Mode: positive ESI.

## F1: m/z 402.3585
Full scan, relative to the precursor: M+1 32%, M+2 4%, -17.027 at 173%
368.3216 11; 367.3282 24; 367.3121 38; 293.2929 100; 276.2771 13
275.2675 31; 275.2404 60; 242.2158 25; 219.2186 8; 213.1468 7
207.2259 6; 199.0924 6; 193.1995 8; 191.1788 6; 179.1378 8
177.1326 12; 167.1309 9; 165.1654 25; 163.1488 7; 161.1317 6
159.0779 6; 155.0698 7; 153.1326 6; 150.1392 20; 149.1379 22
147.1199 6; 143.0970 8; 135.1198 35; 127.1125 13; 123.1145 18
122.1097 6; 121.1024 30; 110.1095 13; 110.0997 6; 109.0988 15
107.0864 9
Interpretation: Tentative composition C23H48NO4+. This scan alone may not settle the call. Much of the strong signal is not assigned to this ion. Retention 3.0 min. Collision energy 20.

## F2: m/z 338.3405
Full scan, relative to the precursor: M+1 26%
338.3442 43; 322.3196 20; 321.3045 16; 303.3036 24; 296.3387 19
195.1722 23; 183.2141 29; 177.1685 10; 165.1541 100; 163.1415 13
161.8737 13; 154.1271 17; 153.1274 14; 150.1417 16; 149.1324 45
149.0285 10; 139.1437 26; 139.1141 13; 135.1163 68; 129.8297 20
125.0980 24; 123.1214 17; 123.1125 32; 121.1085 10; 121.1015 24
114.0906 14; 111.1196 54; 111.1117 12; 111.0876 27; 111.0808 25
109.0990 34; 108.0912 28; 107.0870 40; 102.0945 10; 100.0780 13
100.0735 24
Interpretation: Tentative composition C22H44NO+. Much of the strong signal is not assigned to this ion. Retention 3.4 min. Collision energy 20.

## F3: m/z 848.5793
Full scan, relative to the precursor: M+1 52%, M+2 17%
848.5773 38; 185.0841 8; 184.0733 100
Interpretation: Ion C48H83NO9P+, likely [M+H]+ of C48H82NO9P; structure open. Confidence 0.81. Retention 2.9 min. Collision energy 20.
Peak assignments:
- 848.5773 precursor
- 184.0733 C5H15NO4P+

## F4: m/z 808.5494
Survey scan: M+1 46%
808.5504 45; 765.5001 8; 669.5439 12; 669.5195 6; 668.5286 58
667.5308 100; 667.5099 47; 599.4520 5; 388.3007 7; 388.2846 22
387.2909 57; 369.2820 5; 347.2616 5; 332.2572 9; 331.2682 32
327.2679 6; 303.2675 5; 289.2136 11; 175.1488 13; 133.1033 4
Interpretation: Probably PE 40:6;O, C45H78NO9P, as [M+H]+. This scan alone may not settle the call. Confidence 0.78. Retention 3.1 min. Collision energy 20.
Peak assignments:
- 808.5504 precursor
- 669.5439 C43H73O5+ (loss of C2H6NO4P)
- 667.5308 C43H71O5+ (loss of C2H8NO4P)
- 667.5099 C39H72O6P+ (loss of C6H7NO3)
- 388.2846 C24H38NO3+
- 387.2909 C25H39O3+
- 369.2820 C25H37O2+
- 327.2679 C23H35O+
- 303.2675 C21H35O+
- 175.1488 C13H19+

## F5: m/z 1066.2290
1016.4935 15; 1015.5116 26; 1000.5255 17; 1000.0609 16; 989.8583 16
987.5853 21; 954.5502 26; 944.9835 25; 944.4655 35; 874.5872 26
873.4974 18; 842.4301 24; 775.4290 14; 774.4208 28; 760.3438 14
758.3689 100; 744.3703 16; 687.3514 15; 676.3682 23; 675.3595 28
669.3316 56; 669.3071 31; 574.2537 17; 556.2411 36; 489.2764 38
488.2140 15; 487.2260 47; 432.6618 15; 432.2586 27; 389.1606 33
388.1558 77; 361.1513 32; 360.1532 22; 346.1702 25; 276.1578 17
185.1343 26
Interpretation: Likely multiply charged ion. Another ion of the same compound would help confirm this. Confidence 0.90. The spectrum may be mixed. Retention 3.0 min. Collision energy 20.

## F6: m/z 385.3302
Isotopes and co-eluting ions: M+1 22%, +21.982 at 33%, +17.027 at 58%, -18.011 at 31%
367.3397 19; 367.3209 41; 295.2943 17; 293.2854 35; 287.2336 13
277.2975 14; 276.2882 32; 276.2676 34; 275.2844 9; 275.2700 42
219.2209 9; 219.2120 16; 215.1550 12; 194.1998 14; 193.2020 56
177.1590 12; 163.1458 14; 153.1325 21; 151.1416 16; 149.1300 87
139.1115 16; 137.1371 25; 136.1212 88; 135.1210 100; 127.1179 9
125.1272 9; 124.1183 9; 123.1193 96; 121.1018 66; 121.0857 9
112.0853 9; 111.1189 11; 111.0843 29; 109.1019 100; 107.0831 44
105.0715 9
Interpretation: Probably MG 20:1, C23H44O4, as [M+H]+. Much of the strong signal is not assigned to this ion. Retention 3.0 min. Collision energy 20.

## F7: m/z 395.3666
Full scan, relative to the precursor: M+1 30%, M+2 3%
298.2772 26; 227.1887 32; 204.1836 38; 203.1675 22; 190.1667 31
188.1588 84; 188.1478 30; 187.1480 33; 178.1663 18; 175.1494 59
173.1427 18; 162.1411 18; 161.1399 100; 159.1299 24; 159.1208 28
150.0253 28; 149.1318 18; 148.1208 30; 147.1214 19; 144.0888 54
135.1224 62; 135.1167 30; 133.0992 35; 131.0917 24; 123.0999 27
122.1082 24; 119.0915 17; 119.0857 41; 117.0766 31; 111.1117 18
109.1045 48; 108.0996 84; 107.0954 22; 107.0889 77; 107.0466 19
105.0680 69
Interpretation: Small ions: 161.1399 C6H17N4O+, 119.0857 C9H11+. No confident formula. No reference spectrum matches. Retention 3.2 min. Collision energy 20.

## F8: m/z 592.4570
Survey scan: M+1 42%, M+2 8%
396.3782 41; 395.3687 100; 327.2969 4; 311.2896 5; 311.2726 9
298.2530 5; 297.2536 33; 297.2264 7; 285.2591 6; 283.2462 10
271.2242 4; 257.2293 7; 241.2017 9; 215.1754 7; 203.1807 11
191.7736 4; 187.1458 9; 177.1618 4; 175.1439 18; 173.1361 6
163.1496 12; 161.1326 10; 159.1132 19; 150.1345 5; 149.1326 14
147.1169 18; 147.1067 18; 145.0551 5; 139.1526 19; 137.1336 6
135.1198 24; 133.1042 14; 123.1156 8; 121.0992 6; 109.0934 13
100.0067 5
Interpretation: Tentatively Stigmasterol glucoside, CCC(C=CC(C)C1CCC2C3CC=C4CC(OC5OC(CO)C(O)C(O)C5O)CCC4(C)C3CCC12C)C(C)C or a related isomer (C35H58O6, [M+NH4]+). This scan alone may not settle the call. Confidence 0.64. Retention 3.2 min. Collision energy 20.
Possible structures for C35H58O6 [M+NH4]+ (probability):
- 0.64 Stigmasterol glucoside, CCC(C=CC(C)C1CCC2C3CC=C4CC(OC5OC(CO)C(O)C(O)C5O)CCC4(C)C3CCC12C)C(C)C
- 0.04 CCCC(C=CC(C)C1CCC2C3CC=C4CC(OC5OC(CO)C(O)C(O)C5O)CCC4(C)C3CCC12C)CC
- 0.32 none of these
Peak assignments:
- 396.3782 C29H48+•
- 395.3687 C29H47+ (loss of C6H15NO6)
- 311.2726 C23H35+
- 298.2530 C21H32N+
- 285.2591 C21H33+
- 203.1807 C15H23+
- 163.1496 C12H19+
- 161.1326 C12H17+
- 149.1326 C11H17+
- 147.1169 C11H15+
- 137.1336 C10H17+

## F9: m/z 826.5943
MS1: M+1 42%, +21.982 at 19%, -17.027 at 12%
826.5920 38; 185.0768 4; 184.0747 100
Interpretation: Ion C46H85NO9P+, likely [M+H]+ of C46H84NO9P; structure open. Confidence 0.81. Retention 3.2 min. Collision energy 20.
Peak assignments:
- 826.5920 precursor
- 184.0747 C5H15NO4P+

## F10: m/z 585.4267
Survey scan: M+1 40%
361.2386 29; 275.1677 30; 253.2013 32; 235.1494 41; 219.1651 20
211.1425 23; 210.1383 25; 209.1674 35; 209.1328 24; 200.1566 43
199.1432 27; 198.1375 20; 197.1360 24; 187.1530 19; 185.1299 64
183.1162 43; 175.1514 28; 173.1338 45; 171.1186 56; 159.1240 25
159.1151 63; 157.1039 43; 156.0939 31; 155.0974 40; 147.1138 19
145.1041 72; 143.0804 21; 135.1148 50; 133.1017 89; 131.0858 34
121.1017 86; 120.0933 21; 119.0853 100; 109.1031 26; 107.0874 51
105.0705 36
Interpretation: Tentative composition C40H57O3+. Much of the strong signal is not assigned to this ion. Retention 3.1 min. Collision energy 20.

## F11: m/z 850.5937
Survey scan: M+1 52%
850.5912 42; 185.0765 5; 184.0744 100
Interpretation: Ion C48H85NO9P+, likely [M+H]+ of C48H84NO9P; structure open. Confidence 0.84. Retention 3.0 min. Collision energy 20.
Peak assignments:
- 850.5912 precursor
- 184.0744 C5H15NO4P+

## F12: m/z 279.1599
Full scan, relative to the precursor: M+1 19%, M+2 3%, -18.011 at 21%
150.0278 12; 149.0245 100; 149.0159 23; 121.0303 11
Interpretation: Composition C16H23O4+; not identified further. Class: Benzene and substituted derivatives. This scan alone may not settle the call. Confidence 0.98. Retention 3.1 min. Collision energy 20.
Possible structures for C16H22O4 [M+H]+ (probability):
- 0.30 Octyl hydrogen phthalate, CCCCCCCCOC(=O)c1ccccc1C(=O)O
- 0.09 Dibutyl phthalate, CCCCOC(=O)c1ccccc1C(=O)OCCCC
- 0.04 Diisobutyl phthalate, CC(C)COC(=O)c1ccccc1C(=O)OCC(C)C
- 0.57 none of these
Peak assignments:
- 149.0245 C8H5O3+ (loss of C8H18O)

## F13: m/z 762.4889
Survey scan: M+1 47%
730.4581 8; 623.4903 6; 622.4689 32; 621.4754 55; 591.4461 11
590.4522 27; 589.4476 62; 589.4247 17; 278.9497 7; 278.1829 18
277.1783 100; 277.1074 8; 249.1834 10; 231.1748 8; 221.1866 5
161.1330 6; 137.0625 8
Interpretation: Tentative composition C39H73NO11P+. Confidence 0.58. Retention 2.8 min. Collision energy 20.
Peak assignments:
- 623.4903 C37H67O7+ (loss of C2H6NO4P)
- 622.4689 C36H64NO7+ (loss of C3H9O4P)
- 621.4754 C37H65O7+ (loss of C2H8NO4P)
- 589.4476 C36H61O6+ (loss of C3H12NO5P)
- 589.4247 C32H62O7P+ (loss of C7H11NO4)
- 231.1748 C16H23O+
- 161.1330 C12H17+

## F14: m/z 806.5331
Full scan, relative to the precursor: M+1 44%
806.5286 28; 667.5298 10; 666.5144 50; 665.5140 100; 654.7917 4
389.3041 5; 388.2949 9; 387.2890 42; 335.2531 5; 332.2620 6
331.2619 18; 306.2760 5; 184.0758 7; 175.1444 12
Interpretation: Tentative composition C45H77NO9P+. Retention 2.9 min. Collision energy 20.

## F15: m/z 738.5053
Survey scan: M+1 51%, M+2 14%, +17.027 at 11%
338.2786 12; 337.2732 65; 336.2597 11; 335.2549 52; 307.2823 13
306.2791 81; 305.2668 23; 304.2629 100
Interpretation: Tentatively LNAPE 36:5|LNAPE 18:2/N-18:3, CCC=CCC=CCC=CCCCCCCCC(=O)NCCOP(=O)(O)OCC(O)COC(=O)CCCCCCCC=CCC=CCCCCC or a related isomer (C41H72NO8P, [M+H]+). Confidence 0.53. Retention 3.4 min. Collision energy 20.
Possible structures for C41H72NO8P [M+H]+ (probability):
- 0.53 LNAPE 36:5|LNAPE 18:2/N-18:3, CCC=CCC=CCC=CCCCCCCCC(=O)NCCOP(=O)(O)OCC(O)COC(=O)CCCCCCCC=CCC=CCCCCC
- 0.47 none of these
Peak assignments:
- 337.2732 C21H37O3+
- 306.2791 C20H36NO+
- 304.2629 C20H34NO+

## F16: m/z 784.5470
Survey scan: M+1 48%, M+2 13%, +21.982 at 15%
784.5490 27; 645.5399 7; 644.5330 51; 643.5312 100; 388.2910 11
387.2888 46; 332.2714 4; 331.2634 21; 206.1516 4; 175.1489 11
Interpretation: Tentative composition C43H79NO9P+. Confidence 0.82. Retention 3.3 min. Collision energy 20.
Peak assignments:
- 784.5490 precursor
- 645.5399 C41H74O3P+ (loss of C2H5NO6)
- 644.5330 C41H73O3P+•
- 643.5312 C41H71O5+ (loss of C2H8NO4P)
- 387.2888 C25H39O3+
- 331.2634 C22H35O2+
- 175.1489 C13H19+

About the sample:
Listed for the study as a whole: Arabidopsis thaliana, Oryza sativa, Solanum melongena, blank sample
Mass spectrometer: Waters XEVO-G2QTOF
Project: A lipidome atlas in MS-DIAL 4 (Plants study)
